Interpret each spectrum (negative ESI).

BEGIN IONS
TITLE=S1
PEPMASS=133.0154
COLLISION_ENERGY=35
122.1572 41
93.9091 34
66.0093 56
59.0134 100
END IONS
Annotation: Tentative composition C5HN4O-. A better scan would help confirm this. Retention 238 s.

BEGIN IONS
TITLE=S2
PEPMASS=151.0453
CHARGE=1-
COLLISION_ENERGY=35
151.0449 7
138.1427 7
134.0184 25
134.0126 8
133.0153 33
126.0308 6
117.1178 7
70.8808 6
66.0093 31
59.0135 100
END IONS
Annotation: Tentative composition C5H4N5O-. The selected precursor is its M+1 isotope peak. Retention 238 s.

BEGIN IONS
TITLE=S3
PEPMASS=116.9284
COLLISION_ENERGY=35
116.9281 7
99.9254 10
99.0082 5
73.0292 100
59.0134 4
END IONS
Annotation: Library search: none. No formula scored well. The spectrum may be mixed. Retention 233 s.

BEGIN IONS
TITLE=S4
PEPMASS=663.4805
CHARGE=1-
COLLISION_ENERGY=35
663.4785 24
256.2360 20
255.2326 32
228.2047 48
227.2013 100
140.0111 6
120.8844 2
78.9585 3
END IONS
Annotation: Lipid PE 30:0 (C35H70NO8P, [M-H]-); chains and positions are not fixed. The selected precursor is its M+1 isotope peak. (p = 0.92). Retention 234 s.

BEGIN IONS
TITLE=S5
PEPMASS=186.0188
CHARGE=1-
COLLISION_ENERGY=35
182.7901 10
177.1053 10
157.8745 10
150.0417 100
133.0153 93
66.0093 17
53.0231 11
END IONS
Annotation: [M+Cl]- of C5H5N5O, probably guanine, Nc1nc(O)c2[nH]cnc2n1. (p = 0.85). Retention 236 s.
Structure candidates for C5H5N5O [M+Cl]-, most likely first: guanine, Nc1nc(O)c2[nH]cnc2n1 (0.85); not listed (0.15)
Assigned peaks: 150.0417 C5H4N5O- (HCl lost)

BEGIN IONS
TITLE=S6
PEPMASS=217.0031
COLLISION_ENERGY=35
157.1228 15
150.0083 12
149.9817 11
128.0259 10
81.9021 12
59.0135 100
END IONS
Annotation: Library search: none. No formula scored well. Retention 233 s.

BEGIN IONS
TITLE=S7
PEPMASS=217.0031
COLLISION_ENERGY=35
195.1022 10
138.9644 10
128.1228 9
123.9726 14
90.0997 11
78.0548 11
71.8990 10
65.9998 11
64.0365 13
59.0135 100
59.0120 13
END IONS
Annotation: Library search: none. Ranked ion formulas (unconfirmed): C4H11O6P2- 0.11. Retention 238 s.

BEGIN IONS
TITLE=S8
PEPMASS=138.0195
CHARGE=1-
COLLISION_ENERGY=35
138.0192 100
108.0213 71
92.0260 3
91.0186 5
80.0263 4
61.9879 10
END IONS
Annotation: Composition C6H4NO3-; not identified further. Retention 235 s.

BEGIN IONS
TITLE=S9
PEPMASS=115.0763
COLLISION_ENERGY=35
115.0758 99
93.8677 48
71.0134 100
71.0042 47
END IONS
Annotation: Composition C6H11O2-; not identified further. A better scan would help confirm this. (p = 0.98). Retention 233 s.
Assigned peaks: 115.0758 C6H11O2- (precursor); 71.0134 C3H3O2- (C3H8 lost)

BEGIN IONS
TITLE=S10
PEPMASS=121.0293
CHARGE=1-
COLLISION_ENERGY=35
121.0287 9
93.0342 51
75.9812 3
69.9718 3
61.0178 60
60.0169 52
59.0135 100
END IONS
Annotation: Ion C7H5O2-, likely [M-H]- of C7H6O2; structure open. Retention 238 s.

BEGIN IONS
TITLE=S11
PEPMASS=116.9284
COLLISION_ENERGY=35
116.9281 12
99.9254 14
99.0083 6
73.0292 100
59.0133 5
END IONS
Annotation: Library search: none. No formula scored well. The spectrum may be mixed. Retention 238 s.

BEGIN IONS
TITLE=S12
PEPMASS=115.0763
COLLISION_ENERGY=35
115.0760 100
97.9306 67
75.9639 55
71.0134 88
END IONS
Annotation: Composition C6H11O2-; not identified further. A better scan would help confirm this. Retention 238 s.

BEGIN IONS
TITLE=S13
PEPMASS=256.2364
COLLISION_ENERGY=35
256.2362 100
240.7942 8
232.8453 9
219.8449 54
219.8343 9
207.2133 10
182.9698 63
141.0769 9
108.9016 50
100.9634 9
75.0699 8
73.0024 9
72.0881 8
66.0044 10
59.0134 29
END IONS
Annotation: Composition C16H31O2-; not identified further. The selected precursor is its M+1 isotope peak. The spectrum may be mixed. Retention 235 s.

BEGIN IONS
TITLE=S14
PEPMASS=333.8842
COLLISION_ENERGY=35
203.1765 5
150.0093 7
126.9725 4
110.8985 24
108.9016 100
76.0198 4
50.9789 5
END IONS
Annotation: Reads as inorganic or metal-containing ion. A better scan would help confirm this. (p = 0.78). Retention 235 s.

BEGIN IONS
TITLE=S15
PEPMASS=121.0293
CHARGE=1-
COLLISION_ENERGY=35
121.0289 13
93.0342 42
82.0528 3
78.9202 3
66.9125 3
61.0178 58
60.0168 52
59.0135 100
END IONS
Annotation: Ion C7H5O2-, likely [M-H]- of C7H6O2; structure open. Retention 233 s.

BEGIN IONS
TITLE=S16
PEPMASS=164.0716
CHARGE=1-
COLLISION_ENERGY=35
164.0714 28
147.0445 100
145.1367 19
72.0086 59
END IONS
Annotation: Ion C9H10NO2-, likely [M-H]- of C9H11NO2; structure open. (p = 0.83). Retention 236 s.
Structure candidates for C9H11NO2 [M-H]-, most likely first: Phenylalanine, NC(Cc1ccccc1)C(=O)O (0.26); not listed (0.74)
Assigned peaks: 164.0714 C9H10NO2- (precursor); 147.0445 C9H7O2- (NH3 lost); 72.0086 C2H2NO2- (C7H8 lost)

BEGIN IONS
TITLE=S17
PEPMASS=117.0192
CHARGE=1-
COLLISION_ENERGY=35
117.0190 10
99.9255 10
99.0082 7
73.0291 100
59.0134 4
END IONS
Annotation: [M-H]- of C4H6O4, probably Succinic acid, O=C(O)CCC(=O)O. (p = 0.77). Retention 234 s.
Structure candidates for C4H6O4 [M-H]-, most likely first: Succinic acid, O=C(O)CCC(=O)O (0.77); not listed (0.23)
Assigned peaks: 117.0190 C4H5O4- (precursor); 99.0082 C4H3O3- (H2O lost); 73.0291 C3H5O2- (CO2 lost); 59.0134 C2H3O2- acetate or sugar cross-ring ion

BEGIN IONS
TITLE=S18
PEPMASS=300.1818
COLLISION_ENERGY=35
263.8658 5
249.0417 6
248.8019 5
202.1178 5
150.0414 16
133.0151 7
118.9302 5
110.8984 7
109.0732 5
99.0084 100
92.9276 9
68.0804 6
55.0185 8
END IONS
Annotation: Tentative composition C15H26NO5-. A better scan would help confirm this. (p = 0.82). Retention 236 s.
Assigned peaks: 99.0084 C4H3O3-; 55.0185 C3H3O-

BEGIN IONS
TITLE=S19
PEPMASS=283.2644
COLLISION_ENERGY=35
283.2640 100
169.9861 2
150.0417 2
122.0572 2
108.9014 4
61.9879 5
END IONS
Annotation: Tentative composition C18H35O2-. A better scan would help confirm this. Retention 234 s.

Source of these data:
Sample origin: Vibrio cholerae
Acquired on: Thermo Fusion Orbitrap
Study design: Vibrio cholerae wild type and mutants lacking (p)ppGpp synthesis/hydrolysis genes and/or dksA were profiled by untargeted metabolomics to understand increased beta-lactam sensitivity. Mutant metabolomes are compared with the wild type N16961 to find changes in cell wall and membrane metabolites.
Material: bacterial cells
Method: hilic neg
Strain: N16961 background
This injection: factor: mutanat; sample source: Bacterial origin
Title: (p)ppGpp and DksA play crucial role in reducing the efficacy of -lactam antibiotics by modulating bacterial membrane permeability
